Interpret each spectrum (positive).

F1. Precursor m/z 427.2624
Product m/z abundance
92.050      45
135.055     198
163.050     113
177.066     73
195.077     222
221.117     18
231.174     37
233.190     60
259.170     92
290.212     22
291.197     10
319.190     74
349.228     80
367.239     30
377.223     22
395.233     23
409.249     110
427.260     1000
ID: Likely formula C25H34N2O4 ([M+H]+, ion C25H35N2O4+). Estimated probability 0.86. RT = 3645 s.
Peaks:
  m/z 427.260 C25H35N2O4+ precursor
  m/z 409.249 C25H33N2O3+ (loss of H2O)
  m/z 395.233 C24H31N2O3+ (loss of CH4O)
  m/z 377.223 C24H29N2O2+ (loss of CH6O2)
  m/z 367.239 C23H31N2O2+ (loss of C2H4O2)
  m/z 349.228 C23H29N2O+ (loss of C2H6O3)
  m/z 319.190 C19H27O4+ (loss of C6H8N2)
  m/z 291.197 C18H27O3+ (loss of C7H8N2O)
  m/z 290.212 C18H28NO2+ (loss of C7H7NO2)
  m/z 259.170 C17H23O2+ (loss of C8H12N2O2)
  m/z 233.190 C16H25O+ (loss of C9H10N2O3)
  m/z 231.174 C16H23O+ (loss of C9H12N2O3)
  m/z 221.117 C13H17O3+
  m/z 195.077 C9H11N2O3+
  m/z 177.066 C9H9N2O2+
  m/z 163.050 C8H7N2O2+
  m/z 135.055 C7H7N2O+
  m/z 92.050 C6H6N+

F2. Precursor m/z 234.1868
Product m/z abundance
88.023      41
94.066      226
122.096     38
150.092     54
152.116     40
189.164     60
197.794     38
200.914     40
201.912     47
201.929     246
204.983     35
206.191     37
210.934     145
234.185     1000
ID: Likely formula C15H23NO ([M+H]+, ion C15H24NO+). RT = 3643 s

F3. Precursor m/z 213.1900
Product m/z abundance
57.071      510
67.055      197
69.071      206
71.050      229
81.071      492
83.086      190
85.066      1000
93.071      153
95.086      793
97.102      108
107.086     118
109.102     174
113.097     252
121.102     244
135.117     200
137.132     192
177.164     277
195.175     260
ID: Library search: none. No confident formula. RT = 3632 s

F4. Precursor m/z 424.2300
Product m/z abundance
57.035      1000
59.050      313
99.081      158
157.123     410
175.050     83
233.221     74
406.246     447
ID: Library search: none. No confident formula. By mass alone: 99.081 C6H11O+, 59.050 C3H7O+. RT = 3543 s

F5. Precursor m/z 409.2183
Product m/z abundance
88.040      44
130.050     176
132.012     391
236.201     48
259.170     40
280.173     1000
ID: Tentative composition C21H33N2O4S+. Estimated probability 0.57. RT = 3659 s.
Peaks:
  m/z 280.173 C16H26NOS+ (loss of C5H7NO3)
  m/z 259.170 C17H23O2+ (loss of C4H10N2O2S)
  m/z 236.201 C15H26NO+ (loss of C6H7NO3S)
  m/z 132.012 C4H6NO2S+
  m/z 130.050 C5H8NO3+
  m/z 88.040 C3H6NO2+

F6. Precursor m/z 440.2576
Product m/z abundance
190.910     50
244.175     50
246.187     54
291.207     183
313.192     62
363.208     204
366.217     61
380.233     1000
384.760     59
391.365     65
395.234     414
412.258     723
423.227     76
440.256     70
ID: Tentative composition C25H34N3O4+. Estimated probability 0.64. RT = 3538 s.
Peaks:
  m/z 440.256 C25H34N3O4+ precursor
  m/z 423.227 C25H31N2O4+ (loss of NH3)
  m/z 395.234 C24H31N2O3+ (loss of CH3NO)
  m/z 380.233 C23H30N3O2+ (loss of C2H4O2)
  m/z 366.217 C22H28N3O2+ (loss of C3H6O2)
  m/z 363.208 C23H27N2O2+ (loss of C2H7NO2)
  m/z 313.192 C19H25N2O2+ (loss of C6H9NO2)
  m/z 291.207 C17H27N2O2+ (loss of C8H7NO2)
  m/z 246.187 C16H24NO+ (loss of C9H10N2O3)

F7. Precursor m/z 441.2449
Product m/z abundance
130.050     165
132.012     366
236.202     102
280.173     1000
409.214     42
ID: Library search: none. Ranked ion formulas (unconfirmed): C22H37N2O5S+ 0.09. By mass alone: 130.050 C5H8NO3+. RT = 3638 s

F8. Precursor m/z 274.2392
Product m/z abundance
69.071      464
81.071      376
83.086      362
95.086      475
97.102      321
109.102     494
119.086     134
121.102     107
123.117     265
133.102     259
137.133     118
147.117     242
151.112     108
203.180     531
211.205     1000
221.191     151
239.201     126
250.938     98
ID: Likely formula C15H28O3 ([M+NH4]+, ion C15H32NO3+). Estimated probability 0.87. RT = 3532 s.
Peaks:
  m/z 239.201 C15H27O2+ (loss of H2O + NH3)
  m/z 221.191 C15H25O+ (loss of 2 H2O + NH3)
  m/z 211.205 C14H27O+ (loss of CH5NO2)
  m/z 203.180 C15H23+ (loss of H9NO3)
  m/z 147.117 C11H15+ (loss of C4H17NO3)
  m/z 137.133 C10H17+ (loss of C5H15NO3)
  m/z 133.102 C10H13+ (loss of C5H19NO3)
  m/z 123.117 C9H15+ (loss of C6H17NO3)
  m/z 121.102 C9H13+ (loss of C6H19NO3)
  m/z 119.086 C9H11+ (loss of C6H21NO3)
  m/z 109.102 C8H13+ (loss of C7H19NO3)
  m/z 97.102 C7H13+ (loss of C8H19NO3)
  m/z 95.086 C7H11+ (loss of C8H21NO3)
  m/z 83.086 C6H11+ (loss of C9H21NO3)
  m/z 81.071 C6H9+ (loss of C9H23NO3)
  m/z 69.071 C5H9+

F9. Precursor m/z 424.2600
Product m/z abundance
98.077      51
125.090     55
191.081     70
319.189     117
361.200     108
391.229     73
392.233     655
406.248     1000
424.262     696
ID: Likely COC1=CC(c2ccc[nH]2)=NC1=Cc1ccc(CCCCCCCCCCC(=O)O)[nH]1 or a close isomer (C25H33N3O3, [M+H]+). Estimated probability 0.70. RT = 3662 s.
Ranked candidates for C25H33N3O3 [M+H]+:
  COC1=CC(c2ccc[nH]2)=NC1=Cc1ccc(CCCCCCCCCCC(=O)O)[nH]1: 0.70
  other: 0.30
Peaks:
  m/z 424.262 C25H34N3O3+ precursor
  m/z 406.248 C25H32N3O2+ (loss of H2O)
  m/z 392.233 C24H30N3O2+ (loss of CH4O)
  m/z 319.189 C17H25N3O3+•

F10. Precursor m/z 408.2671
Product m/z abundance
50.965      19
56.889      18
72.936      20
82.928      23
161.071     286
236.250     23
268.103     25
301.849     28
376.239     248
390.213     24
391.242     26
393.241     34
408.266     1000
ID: Tentative composition C25H34N3O2+. A better scan would help confirm this. Estimated probability 0.77. RT = 3676 s.
Ranked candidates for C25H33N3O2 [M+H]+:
  Premarineosin A, COC1=CC(c2ccc[nH]2)=NC12OC(C)CC1CCCCCCCc3ccc([nH]3)C12: 0.27
  COC1=CC(c2ccc[nH]2)=NC1=Cc1ccc(CCCCCCCCCC(C)=O)[nH]1: 0.05
  other: 0.68
Peaks:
  m/z 408.266 C25H34N3O2+ precursor
  m/z 393.241 C24H31N3O2+•
  m/z 376.239 C24H30N3O+ (loss of CH4O)
  m/z 161.071 C9H9N2O+

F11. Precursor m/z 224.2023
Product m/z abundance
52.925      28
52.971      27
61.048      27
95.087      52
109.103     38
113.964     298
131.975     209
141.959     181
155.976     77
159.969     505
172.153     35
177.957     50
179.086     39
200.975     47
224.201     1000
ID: Reads as inorganic or metal-containing ion. A better scan would help confirm this. Estimated probability 0.78. RT = 3632 s

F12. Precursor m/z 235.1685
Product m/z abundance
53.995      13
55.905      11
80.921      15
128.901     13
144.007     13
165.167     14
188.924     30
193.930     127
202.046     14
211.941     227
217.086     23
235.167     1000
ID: Ion formula C13H24NaO2+; adduct and structure open. Another ion of the same compound would help confirm this. RT = 3552 s

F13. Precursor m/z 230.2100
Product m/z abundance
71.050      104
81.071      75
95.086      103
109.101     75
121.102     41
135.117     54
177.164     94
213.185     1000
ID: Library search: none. No confident formula. RT = 3583 s

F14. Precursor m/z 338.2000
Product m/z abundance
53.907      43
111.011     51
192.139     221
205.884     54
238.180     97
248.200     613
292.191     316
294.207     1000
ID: Tentative composition C18H28NO5+. A better scan would help confirm this. Estimated probability 0.74. RT = 3644 s.
Peaks:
  m/z 294.207 C17H28NO3+ (loss of CO2)
  m/z 292.191 C17H26NO3+ (loss of CH2O2)
  m/z 248.200 C16H26NO+ (loss of C2H2O4)
  m/z 238.180 C14H24NO2+ (loss of C4H4O3)
  m/z 192.139 C12H18NO+ (loss of C6H10O4)

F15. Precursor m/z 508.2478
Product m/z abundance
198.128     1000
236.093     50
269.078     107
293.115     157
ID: Likely formula C28H33N3O6 ([M+H]+, ion C28H34N3O6+). Estimated probability 0.87. RT = 3549 s.
Peaks:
  m/z 293.115 C14H17N2O5+
  m/z 269.078 C11H13N2O6+
  m/z 236.093 C12H14NO4+
  m/z 198.128 C14H16N+

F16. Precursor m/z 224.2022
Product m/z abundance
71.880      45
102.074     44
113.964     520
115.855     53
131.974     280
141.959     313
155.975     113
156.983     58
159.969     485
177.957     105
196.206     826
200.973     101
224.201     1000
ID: Reads as inorganic or metal-containing ion. Estimated probability 0.80. RT = 3547 s

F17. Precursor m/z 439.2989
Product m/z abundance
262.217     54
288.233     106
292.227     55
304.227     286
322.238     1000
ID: Tentative composition C27H39N2O3+. Estimated probability 0.85. RT = 3669 s.
Peaks:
  m/z 322.238 C19H32NO3+ (loss of C8H7N)
  m/z 304.227 C19H30NO2+ (loss of C8H9NO)
  m/z 292.227 C18H30NO2+ (loss of C9H9NO)
  m/z 288.233 C19H30NO+ (loss of C8H9NO2)
  m/z 262.217 C17H28NO+ (loss of C10H11NO2)

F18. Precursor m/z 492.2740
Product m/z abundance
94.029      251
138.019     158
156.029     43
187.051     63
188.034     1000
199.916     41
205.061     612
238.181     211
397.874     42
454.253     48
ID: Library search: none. Ranked ion formulas (unconfirmed): C25H38N3O7+ 0.11. By mass alone: 94.029 C5H4NO+. RT = 3676 s

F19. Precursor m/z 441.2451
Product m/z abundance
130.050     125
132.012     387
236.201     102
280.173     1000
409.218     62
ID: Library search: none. Ranked ion formulas (unconfirmed): C22H37N2O5S+ 0.15. By mass alone: 130.050 C5H8NO3+. RT = 3659 s

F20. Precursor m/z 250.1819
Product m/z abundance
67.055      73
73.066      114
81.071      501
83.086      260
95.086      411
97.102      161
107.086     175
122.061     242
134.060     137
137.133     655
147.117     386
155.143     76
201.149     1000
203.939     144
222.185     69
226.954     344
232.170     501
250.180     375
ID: Likely formula C15H23NO2 ([M+H]+, ion C15H24NO2+). Estimated probability 0.84. RT = 3538 s.
Peaks:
  m/z 250.180 C15H24NO2+ precursor
  m/z 232.170 C15H22NO+ (loss of H2O)
  m/z 222.185 C14H24NO+ (loss of CO)
  m/z 155.143 C10H19O+ (loss of C5H5NO)
  m/z 147.117 C11H15+ (loss of C4H9NO2)
  m/z 137.133 C10H17+ (loss of C5H7NO2)
  m/z 134.060 C8H8NO+ (loss of C7H16O)
  m/z 122.061 C7H8NO+ (loss of C8H16O)
  m/z 107.086 C8H11+ (loss of C7H13NO2)
  m/z 97.102 C7H13+ (loss of C8H11NO2)
  m/z 95.086 C7H11+ (loss of C8H13NO2)
  m/z 83.086 C6H11+ (loss of C9H13NO2)
  m/z 81.071 C6H9+ (loss of C9H15NO2)
  m/z 73.066 C4H9O+ (loss of C11H15NO)
  m/z 67.055 C5H7+ (loss of C10H17NO2)

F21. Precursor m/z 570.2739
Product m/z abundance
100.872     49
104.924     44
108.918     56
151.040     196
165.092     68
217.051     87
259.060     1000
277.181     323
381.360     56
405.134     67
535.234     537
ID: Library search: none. Ranked ion formulas (unconfirmed): C31H40NO9+ 0.41. Losses from the precursor: H2O + NH3 to 535.234. By mass alone: 165.092 C10H13O2+. RT = 3638 s

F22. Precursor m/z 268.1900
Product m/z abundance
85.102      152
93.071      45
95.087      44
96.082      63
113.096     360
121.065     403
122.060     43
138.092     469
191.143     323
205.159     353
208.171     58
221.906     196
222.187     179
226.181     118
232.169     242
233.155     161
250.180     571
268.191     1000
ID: Tentative composition C15H26NO3+. Estimated probability 0.80. RT = 3657 s.
Peaks:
  m/z 268.191 C15H26NO3+ precursor
  m/z 250.180 C15H24NO2+ (loss of H2O)
  m/z 233.155 C15H21O2+ (loss of H2O + NH3)
  m/z 232.169 C15H22NO+ (loss of 2 H2O)
  m/z 226.181 C13H24NO2+ (loss of C2H2O)
  m/z 208.171 C13H22NO+ (loss of C2H4O2)
  m/z 205.159 C14H21O+ (loss of CH5NO2)
  m/z 191.143 C13H19O+ (loss of C2H7NO2)
  m/z 138.092 C8H12NO+ (loss of C7H14O2)
  m/z 122.060 C7H8NO+ (loss of C8H18O2)
  m/z 121.065 C8H9O+ (loss of C7H17NO2)
  m/z 113.096 C7H13O+ (loss of C8H13NO2)
  m/z 96.082 C6H10N+ (loss of C9H16O3)
  m/z 95.087 C7H11+ (loss of C8H15NO3)
  m/z 93.071 C7H9+ (loss of C8H17NO3)
  m/z 85.102 C6H13+ (loss of C9H13NO3)

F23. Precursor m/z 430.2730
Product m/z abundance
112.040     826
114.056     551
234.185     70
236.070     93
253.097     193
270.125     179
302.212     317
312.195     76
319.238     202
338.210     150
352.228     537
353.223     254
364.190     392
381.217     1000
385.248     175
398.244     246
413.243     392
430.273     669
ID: Tentative composition C24H36N3O4+. Estimated probability 0.61. RT = 3561 s.
Peaks:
  m/z 430.273 C24H36N3O4+ precursor
  m/z 413.243 C24H33N2O4+ (loss of NH3)
  m/z 398.244 C23H32N3O3+ (loss of CH4O)
  m/z 385.248 C23H33N2O3+ (loss of CH3NO)
  m/z 381.217 C23H29N2O3+ (loss of CH7NO)
  m/z 353.223 C22H29N2O2+ (loss of C2H7NO2)
  m/z 352.228 C23H30NO2+ (loss of CH6N2O2)
  m/z 338.210 C17H28N3O4+ (loss of C7H8)
  m/z 319.238 C19H31N2O2+ (loss of C5H5NO2)
  m/z 312.195 C20H26NO2+ (loss of C4H10N2O2)
  m/z 302.212 C19H28NO2+ (loss of C5H8N2O2)
  m/z 270.125 C15H16N3O2+ (loss of C9H20O2)
  m/z 236.070 C15H10NO2+ (loss of C9H26N2O2)
  m/z 234.185 C15H24NO+ (loss of C9H12N2O3)
  m/z 114.056 C5H8NO2+
  m/z 112.040 C5H6NO2+

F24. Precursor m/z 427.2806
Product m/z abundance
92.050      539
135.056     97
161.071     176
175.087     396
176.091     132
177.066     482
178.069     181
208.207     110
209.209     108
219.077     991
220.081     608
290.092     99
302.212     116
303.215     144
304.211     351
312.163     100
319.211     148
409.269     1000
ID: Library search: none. No confident formula. Losses from the precursor: H2O to 409.269. By mass alone: 92.050 C6H6N+. RT = 3607 s

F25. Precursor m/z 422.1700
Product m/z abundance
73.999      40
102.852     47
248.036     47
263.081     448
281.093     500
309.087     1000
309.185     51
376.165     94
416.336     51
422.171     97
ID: Likely formula C23H23N3O5 ([M+H]+, ion C23H24N3O5+). Estimated probability 0.84. RT = 3664 s.
Peaks:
  m/z 422.171 C23H24N3O5+ precursor
  m/z 376.165 C22H22N3O3+ (loss of CH2O2)
  m/z 309.087 C17H13N2O4+ (loss of C6H11NO)
  m/z 281.093 C16H13N2O3+ (loss of C7H11NO2)
  m/z 263.081 C16H11N2O2+ (loss of C7H13NO3)

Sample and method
Source: Streptomyces coelicolor
Instrument: Diones UltiMate 3000
Preparation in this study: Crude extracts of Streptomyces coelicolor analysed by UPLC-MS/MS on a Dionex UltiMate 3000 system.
Title: Streptomyces data August 2019
